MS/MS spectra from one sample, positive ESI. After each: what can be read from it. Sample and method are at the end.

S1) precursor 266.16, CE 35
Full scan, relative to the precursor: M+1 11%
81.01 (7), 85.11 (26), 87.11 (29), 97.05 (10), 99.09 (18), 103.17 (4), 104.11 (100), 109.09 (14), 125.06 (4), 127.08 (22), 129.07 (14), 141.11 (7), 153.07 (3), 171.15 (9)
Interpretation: Ion formula probably C11H24NO6+. This spectrum alone may not be enough to confirm it. Retention time: 5.8 min.

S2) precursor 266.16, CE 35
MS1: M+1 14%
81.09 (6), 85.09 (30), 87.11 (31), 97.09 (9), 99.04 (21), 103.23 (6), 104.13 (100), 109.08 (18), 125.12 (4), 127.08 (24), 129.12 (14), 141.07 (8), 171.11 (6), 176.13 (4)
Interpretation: Ion formula probably C11H24NO6+. This spectrum alone may not be enough to confirm it. Retention time: 5.8 min.

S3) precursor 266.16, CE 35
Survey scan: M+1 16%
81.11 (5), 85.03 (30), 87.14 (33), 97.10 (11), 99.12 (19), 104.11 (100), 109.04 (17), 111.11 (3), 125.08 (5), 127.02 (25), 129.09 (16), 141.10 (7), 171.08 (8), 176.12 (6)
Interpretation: Ion formula probably C11H24NO6+. This spectrum alone may not be enough to confirm it. Retention time: 5.8 min.

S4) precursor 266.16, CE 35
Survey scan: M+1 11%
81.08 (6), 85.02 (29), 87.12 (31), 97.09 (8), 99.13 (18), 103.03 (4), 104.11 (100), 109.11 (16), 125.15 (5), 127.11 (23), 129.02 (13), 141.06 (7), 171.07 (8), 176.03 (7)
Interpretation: Ion formula probably C11H24NO6+. This spectrum alone may not be enough to confirm it. Retention time: 5.8 min.

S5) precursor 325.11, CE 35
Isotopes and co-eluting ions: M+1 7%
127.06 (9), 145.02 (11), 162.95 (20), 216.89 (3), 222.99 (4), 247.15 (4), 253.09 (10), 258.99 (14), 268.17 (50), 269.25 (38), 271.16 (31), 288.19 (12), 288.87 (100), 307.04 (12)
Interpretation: Ion formula probably C12H21O10+. This spectrum alone may not be enough to confirm it. Retention time: 6.3 min.

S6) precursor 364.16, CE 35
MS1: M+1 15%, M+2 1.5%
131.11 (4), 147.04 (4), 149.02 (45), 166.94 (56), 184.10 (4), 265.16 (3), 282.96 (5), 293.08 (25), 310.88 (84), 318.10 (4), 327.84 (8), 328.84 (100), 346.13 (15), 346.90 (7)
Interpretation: Ion formula probably C15H26NO9+. This spectrum alone may not be enough to confirm it. Retention time: 14.7 min.

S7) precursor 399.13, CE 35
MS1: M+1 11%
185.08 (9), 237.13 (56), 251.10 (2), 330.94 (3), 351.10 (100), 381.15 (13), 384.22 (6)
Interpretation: Ion formula probably C16H24NaO10+. This spectrum alone may not be enough to confirm it. Confidence 0.51. Retention time: 15.8 min.

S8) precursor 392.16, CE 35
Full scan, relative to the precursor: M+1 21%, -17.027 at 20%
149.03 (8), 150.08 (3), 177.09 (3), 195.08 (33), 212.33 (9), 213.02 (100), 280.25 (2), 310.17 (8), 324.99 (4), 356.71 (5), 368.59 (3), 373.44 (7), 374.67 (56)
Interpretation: Ion formula probably C16H26NO10+. This spectrum alone may not be enough to confirm it. Confidence 0.62. Retention time: 18.1 min.

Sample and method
Source given for the study: Hevea brasiliensis
MS platform: LTQ-FT (Thermo Fisher Scientific)
Sample metadata: organism: Hevea brasiliensis; isolate: KDRI2022_MSR1_SSP002; tissue: leaf
Dataset: Hevea brasiliensis leaf metabolite analysis
